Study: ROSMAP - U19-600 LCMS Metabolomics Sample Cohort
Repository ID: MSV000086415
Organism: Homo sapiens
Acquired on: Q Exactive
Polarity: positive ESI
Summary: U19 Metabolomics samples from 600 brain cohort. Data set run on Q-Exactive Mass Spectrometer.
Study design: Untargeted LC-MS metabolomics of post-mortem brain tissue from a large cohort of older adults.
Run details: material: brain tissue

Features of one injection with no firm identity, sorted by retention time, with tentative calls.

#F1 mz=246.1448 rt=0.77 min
dominant (above 50% of base peak):
86.0970 [C5H12N+],132.1020 [C6H14NO2+]
major (15-50%):
87.0558 [C3H7N2O+],115.0505 [C4H7N2O2+],189.1233 [C8H17N2O3+]
minor (4-15%):
143.1180 [C7H15N2O+],201.1234 [C9H17N2O3+],88.0398 [C3H6NO2+],224.9271,87.1003
-> [M+H]+ of C10H19N3O4; a weak lead is Gly-Gly-Leu, CC(C)CC(NC(=O)CNC(=O)CN)C(=O)O or something close to it. Class: Carboxylic acids and derivatives.
Ranked candidates for C10H19N3O4 [M+H]+: Gly-Gly-Leu, CC(C)CC(NC(=O)CNC(=O)CN)C(=O)O 0.60; Gly-Gly-Ile, CCC(C)C(NC(=O)CNC(=O)CN)C(=O)O 0.04; other 0.36

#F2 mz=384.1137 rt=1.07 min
dominant (above 50% of base peak):
252.0727
major (15-50%):
70.0658 [C4H8N+]
minor (4-15%):
384.1157 [C14H18N5O8+ precursor],162.0779 [C7H8N5+],130.0653 [C9H8N+],234.0623,155.0817 [C7H11N2O2+],136.0618,253.0761
trace (below 4%):
320.3500
-> Likely S-N6-succinyladenosine, O=C(O)CC(Nc1ncnc2c1ncn2C1OC(CO)C(O)C1O)C(=O)O (C14H17N5O8, [M+H]+).
Ranked candidates for C14H17N5O8 [M+H]+: S-N6-succinyladenosine, O=C(O)CC(Nc1ncnc2c1ncn2C1OC(CO)C(O)C1O)C(=O)O 0.89; other 0.11

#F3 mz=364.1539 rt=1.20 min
dominant (above 50% of base peak):
187.1078 [C8H15N2O3+]
major (15-50%):
150.0585 [C5H12NO2S+],72.0814 [C4H10N+],152.0565 [C4H10NO5+]
minor (4-15%):
215.1027 [C9H15N2O4+],142.0865 [C7H12NO2+],133.0320 [C5H9O2S+],169.0972 [C8H13N2O2+],188.1112,104.0533 [C4H10NS+]
-> [M+H]+ of C14H25N3O6S; a weak lead is Asp-Val-Met, CSCCC(NC(=O)C(NC(=O)C(N)CC(=O)O)C(C)C)C(=O)O or something close to it. Class: Polypeptides.
Ranked candidates for C14H25N3O6S [M+H]+: Asp-Val-Met, CSCCC(NC(=O)C(NC(=O)C(N)CC(=O)O)C(C)C)C(=O)O 0.63; other 0.37

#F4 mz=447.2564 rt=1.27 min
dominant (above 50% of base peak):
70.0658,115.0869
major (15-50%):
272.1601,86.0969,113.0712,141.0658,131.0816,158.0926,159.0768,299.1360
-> By mass alone: 159.0768 C6H11N2O3+, 158.0926 C6H12N3O2+, 141.0658 C6H9N2O2+, 131.0816 C5H11N2O2+, 115.0869 C5H11N2O+, 113.0712 C5H9N2O+, 86.0969 C5H12N+, 70.0658 C4H8N+. Candidate ion formulas, none certain: C18H35N6O7+ (77% of fragment height). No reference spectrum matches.

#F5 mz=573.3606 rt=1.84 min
dominant (above 50% of base peak):
201.1234 [C9H17N2O3+],229.1183 [C10H17N2O4+],72.0814 [C4H10N+]
major (15-50%):
129.1024 [C6H13N2O+],328.1867,246.1809,147.1129 [C6H15N2O2+],86.0969 [C5H12N+],130.0865 [C6H12NO2+]
minor (4-15%):
573.3611 [C26H49N6O8+ precursor]
-> Tentative composition C26H49N6O8+.
Ranked candidates for C26H48N6O8 [M+H]+: CCC(C)C(NC(=O)C(N)CC(C)C)C(=O)NC(C(=O)NC(C(=O)NC(CCC(N)=O)C(=O)O)C(C)O)C(C)C 0.06; CCC(C)C(N)C(=O)NC(C)(C)C(=O)NC(CC(C)C)C(=O)NC(CC(=O)O)C(=O)NC(CCCCN)C(=O)O 0.03; CC(C)CC(NC(=O)C(CC(=O)O)NC(=O)C(NC(=O)C(N)C(C)C)C(C)C)C(=O)NC(CCCCN)C(=O)O (in silico) 0.03; other 0.88

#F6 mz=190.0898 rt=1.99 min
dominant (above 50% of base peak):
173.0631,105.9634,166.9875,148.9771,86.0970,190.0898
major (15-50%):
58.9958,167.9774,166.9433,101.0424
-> C8H16NO2S+; most likely C8H15NO2S as [M+H]+. No structure assigned. Much of the strong signal is not assigned to this ion.

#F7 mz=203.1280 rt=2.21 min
dominant (above 50% of base peak):
123.0807 [C8H11O+],128.9509,169.0858 [C9H13O3+],163.9403,151.0754 [C9H11O2+],109.0651 [C7H9O+]
major (15-50%):
176.9718,146.9614,81.0705 [C6H9+],95.0860 [C7H11+]
-> Tentative composition C10H19O4+. Another ion of the same compound would help confirm this.

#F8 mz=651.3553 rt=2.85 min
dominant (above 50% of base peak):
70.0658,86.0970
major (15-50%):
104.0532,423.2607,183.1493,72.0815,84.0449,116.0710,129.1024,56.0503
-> By mass alone: 129.1024 C6H13N2O+, 116.0710 C5H10NO2+, 86.0970 C5H12N+, 84.0449 C4H6NO+, 72.0815 C4H10N+, 70.0658 C4H8N+. Formula: undetermined. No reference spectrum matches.

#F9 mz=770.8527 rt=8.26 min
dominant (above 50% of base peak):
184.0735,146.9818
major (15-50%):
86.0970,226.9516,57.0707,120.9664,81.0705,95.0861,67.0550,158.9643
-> By mass alone: 95.0861 C7H11+, 86.0970 C5H12N+, 81.0705 C6H9+. Formula: undetermined. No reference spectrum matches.

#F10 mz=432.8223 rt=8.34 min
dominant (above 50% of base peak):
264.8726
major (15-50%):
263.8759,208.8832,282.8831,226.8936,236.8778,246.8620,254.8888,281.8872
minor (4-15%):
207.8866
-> Reads as inorganic or metal-containing ion.
